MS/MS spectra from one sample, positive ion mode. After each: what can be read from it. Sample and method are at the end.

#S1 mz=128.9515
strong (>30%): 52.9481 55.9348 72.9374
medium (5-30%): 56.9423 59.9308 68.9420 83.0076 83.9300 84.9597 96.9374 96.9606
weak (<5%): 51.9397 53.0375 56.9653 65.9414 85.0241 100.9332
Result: Likely inorganic or metal-containing ion.

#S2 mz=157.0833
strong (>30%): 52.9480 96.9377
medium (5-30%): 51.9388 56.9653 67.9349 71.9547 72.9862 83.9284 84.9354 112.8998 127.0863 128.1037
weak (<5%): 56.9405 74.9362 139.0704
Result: Likely inorganic or metal-containing ion.

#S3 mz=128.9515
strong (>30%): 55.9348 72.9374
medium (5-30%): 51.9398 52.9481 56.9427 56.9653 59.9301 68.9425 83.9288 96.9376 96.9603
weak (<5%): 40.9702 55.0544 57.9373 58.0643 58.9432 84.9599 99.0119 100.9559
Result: Likely inorganic or metal-containing ion.

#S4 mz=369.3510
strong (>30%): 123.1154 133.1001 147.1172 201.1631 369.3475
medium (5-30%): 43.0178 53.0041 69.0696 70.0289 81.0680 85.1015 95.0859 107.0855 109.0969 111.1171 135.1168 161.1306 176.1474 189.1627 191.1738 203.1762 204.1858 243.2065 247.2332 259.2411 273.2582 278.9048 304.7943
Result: Small ions: 147.1172 C11H15+, 135.1168 C10H15+, 133.1001 C10H13+, 111.1171 C8H15+, 95.0859 C7H11+.

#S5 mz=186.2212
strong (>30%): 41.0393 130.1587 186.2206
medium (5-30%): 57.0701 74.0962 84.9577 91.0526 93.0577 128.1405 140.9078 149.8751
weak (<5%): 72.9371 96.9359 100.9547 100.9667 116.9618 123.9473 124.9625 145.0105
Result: Neutral losses: C4H8 to 130.1587. Ion formula probably C12H28N+. This spectrum alone may not be enough to confirm it.

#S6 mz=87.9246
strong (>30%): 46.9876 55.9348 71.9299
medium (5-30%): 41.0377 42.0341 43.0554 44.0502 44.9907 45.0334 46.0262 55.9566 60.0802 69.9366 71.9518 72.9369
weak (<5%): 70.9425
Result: Likely inorganic or metal-containing ion.

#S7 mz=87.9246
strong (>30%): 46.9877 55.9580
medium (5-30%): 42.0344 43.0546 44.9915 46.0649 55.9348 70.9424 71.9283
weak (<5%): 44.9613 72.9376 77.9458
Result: No annotation.

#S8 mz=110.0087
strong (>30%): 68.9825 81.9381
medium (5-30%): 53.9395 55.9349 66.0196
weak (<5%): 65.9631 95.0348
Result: Likely inorganic or metal-containing ion.

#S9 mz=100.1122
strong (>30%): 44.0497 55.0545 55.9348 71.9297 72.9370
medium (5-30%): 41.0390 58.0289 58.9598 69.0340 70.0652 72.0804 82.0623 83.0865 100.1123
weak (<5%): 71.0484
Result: Neutral losses: NH3 to 83.0865, C2H7N to 55.0545, C4H8 to 44.0497, C3H9N to 41.0390. Ion C6H14N+, likely [M+H]+ of C6H13N; structure open. Some main peaks are unassigned, so the spectrum may be mixed.

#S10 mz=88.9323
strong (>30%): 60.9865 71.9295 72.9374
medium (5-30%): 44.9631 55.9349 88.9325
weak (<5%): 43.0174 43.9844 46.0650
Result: Likely inorganic or metal-containing ion.

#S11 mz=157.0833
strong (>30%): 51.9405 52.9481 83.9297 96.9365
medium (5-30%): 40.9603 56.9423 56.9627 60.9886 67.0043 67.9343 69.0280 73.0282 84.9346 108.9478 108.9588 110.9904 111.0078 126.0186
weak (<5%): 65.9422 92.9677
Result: Likely inorganic or metal-containing ion.

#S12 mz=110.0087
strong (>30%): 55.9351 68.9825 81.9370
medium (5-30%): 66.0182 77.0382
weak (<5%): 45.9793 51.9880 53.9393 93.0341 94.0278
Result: Likely inorganic or metal-containing ion.

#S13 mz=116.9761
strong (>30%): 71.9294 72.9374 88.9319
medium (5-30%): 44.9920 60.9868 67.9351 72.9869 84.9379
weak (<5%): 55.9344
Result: Likely inorganic or metal-containing ion.

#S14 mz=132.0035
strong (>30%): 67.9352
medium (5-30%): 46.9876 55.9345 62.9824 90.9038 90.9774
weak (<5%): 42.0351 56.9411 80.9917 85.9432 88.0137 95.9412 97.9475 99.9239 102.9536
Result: Likely inorganic or metal-containing ion.

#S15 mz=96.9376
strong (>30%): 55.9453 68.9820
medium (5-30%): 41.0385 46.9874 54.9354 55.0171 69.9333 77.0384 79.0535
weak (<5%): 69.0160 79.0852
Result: Likely inorganic or metal-containing ion.

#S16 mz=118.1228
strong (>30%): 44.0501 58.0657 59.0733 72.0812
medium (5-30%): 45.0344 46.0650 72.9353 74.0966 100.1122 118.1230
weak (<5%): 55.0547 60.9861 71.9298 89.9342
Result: Neutral losses: H2O to 100.1122, C2H6O to 72.0812. [M+H]+ of C6H15NO, probably N,N-Diethylethanolamine, CCN(CC)CCO.
Chance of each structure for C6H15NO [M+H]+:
  N,N-Diethylethanolamine, CCN(CC)CCO 0.80
  other 0.20

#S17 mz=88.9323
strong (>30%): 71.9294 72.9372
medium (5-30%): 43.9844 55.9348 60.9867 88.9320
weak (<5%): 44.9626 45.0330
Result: Likely inorganic or metal-containing ion.

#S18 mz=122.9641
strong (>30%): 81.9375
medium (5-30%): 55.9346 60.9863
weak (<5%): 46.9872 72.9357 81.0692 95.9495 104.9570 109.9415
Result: Likely inorganic or metal-containing ion.

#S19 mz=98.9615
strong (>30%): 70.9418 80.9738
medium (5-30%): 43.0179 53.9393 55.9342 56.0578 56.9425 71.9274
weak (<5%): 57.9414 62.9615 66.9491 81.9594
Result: Likely inorganic or metal-containing ion.

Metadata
Species: Homo sapiens
Acquired on: 6545 Q-TOF LC/MS
Title: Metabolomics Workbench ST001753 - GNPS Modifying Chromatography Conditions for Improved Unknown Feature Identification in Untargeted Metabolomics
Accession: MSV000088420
